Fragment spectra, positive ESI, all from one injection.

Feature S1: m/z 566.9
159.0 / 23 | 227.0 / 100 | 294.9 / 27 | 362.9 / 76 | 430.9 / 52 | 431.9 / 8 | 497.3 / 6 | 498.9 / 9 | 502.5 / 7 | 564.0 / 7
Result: Likely inorganic or metal-containing ion. This scan alone may not settle the call. Confidence 0.53. Eluted at 686 s.

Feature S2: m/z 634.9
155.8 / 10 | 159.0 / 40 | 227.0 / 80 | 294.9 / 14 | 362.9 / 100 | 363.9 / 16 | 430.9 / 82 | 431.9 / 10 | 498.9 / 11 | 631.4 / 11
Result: Likely inorganic or metal-containing ion. This scan alone may not settle the call. Confidence 0.75. Eluted at 710 s.

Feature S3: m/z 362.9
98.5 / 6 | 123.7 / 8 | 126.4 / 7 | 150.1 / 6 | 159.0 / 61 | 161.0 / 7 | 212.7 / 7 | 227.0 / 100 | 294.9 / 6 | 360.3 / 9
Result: Likely inorganic or metal-containing ion. This scan alone may not settle the call. Confidence 0.62. Eluted at 682 s.

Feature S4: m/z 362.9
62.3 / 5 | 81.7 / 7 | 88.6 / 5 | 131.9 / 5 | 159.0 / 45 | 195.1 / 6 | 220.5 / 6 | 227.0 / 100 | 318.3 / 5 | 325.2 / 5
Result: Likely inorganic or metal-containing ion. This scan alone may not settle the call. Confidence 0.63. Eluted at 745 s.

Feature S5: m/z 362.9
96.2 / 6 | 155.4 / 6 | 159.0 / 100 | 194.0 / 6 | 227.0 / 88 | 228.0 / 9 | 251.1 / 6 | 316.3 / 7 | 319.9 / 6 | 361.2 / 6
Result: Likely inorganic or metal-containing ion. This scan alone may not settle the call. Confidence 0.66. Eluted at 743 s.

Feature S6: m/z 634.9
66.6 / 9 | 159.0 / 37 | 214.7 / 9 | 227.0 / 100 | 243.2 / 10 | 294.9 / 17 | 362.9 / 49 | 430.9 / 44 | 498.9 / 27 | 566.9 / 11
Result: Likely inorganic or metal-containing ion. This scan alone may not settle the call. Confidence 0.78. Eluted at 648 s.

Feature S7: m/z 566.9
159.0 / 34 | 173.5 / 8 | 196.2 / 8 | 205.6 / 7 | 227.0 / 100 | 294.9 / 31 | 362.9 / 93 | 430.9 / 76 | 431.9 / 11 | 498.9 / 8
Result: Likely inorganic or metal-containing ion. This scan alone may not settle the call. Confidence 0.57. Eluted at 654 s.

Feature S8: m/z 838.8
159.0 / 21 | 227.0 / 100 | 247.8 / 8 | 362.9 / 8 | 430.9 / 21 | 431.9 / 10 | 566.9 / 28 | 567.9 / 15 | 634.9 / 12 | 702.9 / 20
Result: Reads as salt cluster ion (C9H11N2O25Na11K+). This scan alone may not settle the call. Confidence 0.59. Eluted at 686 s.

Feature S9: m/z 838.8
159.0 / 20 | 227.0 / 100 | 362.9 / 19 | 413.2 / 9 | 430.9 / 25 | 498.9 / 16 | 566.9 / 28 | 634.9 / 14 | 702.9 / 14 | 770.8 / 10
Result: Reads as salt cluster ion (C9H11N2O25Na11K+). This scan alone may not settle the call. Confidence 0.65. Eluted at 685 s.

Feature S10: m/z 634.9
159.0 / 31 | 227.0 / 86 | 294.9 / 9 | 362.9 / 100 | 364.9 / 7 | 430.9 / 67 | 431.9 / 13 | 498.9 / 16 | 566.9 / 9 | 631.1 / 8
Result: Likely inorganic or metal-containing ion. This scan alone may not settle the call. Confidence 0.76. Eluted at 679 s.

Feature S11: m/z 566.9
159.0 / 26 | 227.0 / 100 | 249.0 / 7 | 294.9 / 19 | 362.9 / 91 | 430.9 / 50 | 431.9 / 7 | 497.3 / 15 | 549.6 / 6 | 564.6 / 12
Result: Likely inorganic or metal-containing ion. This scan alone may not settle the call. Confidence 0.57. Eluted at 685 s.

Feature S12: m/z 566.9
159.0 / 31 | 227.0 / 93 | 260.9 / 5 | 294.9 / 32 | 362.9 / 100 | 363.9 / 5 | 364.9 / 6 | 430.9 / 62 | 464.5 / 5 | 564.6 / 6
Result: Likely inorganic or metal-containing ion. This scan alone may not settle the call. Confidence 0.55. Eluted at 717 s.

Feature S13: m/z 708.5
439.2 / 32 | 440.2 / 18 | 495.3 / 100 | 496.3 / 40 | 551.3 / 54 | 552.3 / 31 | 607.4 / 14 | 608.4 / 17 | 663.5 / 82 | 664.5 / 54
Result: Ion formula probably C36H70NO12+. This spectrum alone may not be enough to confirm it. Confidence 0.51. Eluted at 705 s.

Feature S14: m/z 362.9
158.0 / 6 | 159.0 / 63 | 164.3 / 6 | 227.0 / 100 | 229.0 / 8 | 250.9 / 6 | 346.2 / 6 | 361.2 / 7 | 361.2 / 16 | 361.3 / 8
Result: Likely inorganic or metal-containing ion. This scan alone may not settle the call. Confidence 0.57. Eluted at 651 s.

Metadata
Source: Cyanobacteria
MS platform: maXis
Preparation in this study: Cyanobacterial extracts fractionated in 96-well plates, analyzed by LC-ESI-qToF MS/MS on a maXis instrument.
Method: LC-ESI-qToF MS/MS, maXis
Study: Cyanobacteria
MassIVE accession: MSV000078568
